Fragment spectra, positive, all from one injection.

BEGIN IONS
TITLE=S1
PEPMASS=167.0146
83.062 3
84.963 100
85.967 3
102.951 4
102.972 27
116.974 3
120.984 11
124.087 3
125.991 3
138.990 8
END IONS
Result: Likely inorganic or metal-containing ion. (p = 0.80). It comes off at 9.1 min.

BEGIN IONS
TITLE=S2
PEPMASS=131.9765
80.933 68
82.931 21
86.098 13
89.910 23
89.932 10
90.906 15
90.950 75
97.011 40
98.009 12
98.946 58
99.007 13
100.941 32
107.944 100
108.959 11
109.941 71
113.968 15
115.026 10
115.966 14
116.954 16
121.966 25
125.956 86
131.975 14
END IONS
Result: Likely inorganic or metal-containing ion. (p = 0.80). It comes off at 8.9 min.

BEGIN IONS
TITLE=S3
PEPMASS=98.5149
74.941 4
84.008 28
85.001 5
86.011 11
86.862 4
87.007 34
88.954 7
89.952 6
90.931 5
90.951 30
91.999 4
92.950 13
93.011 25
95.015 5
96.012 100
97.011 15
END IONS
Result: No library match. Formula: undetermined. It comes off at 8.9 min.

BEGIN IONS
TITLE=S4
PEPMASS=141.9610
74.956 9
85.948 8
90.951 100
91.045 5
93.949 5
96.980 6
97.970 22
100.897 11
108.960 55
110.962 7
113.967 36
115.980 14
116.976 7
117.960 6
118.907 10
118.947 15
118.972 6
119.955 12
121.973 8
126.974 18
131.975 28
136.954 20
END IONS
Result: Likely inorganic or metal-containing ion. (p = 0.80). It comes off at 9.1 min.

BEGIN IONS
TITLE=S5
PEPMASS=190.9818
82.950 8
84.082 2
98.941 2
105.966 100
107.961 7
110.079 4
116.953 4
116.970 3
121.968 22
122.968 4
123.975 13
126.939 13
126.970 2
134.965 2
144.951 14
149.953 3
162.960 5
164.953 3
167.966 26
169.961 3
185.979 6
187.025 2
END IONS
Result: Likely inorganic or metal-containing ion. (p = 0.80). It comes off at 8.9 min.

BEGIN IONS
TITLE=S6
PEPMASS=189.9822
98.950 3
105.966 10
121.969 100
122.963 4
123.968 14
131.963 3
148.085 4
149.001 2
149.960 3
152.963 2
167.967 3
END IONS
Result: Likely inorganic or metal-containing ion. (p = 0.80). It comes off at 9.0 min.

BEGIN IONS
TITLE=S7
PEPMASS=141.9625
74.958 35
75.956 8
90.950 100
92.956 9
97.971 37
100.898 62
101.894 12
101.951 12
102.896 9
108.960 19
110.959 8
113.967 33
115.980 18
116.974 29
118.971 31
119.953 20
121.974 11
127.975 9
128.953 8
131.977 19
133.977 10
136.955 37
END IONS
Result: Likely inorganic or metal-containing ion. A better scan would help confirm this. (p = 0.78). It comes off at 8.9 min.

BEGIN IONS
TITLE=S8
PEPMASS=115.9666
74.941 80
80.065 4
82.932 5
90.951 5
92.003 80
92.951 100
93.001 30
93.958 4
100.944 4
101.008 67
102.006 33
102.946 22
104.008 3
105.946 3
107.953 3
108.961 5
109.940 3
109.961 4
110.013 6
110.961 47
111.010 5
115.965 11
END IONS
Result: Likely inorganic or metal-containing ion. (p = 0.80). It comes off at 8.9 min.

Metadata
The study covers: Mus musculus, Leishmania major
Mass spectrometer: maXis
Dataset: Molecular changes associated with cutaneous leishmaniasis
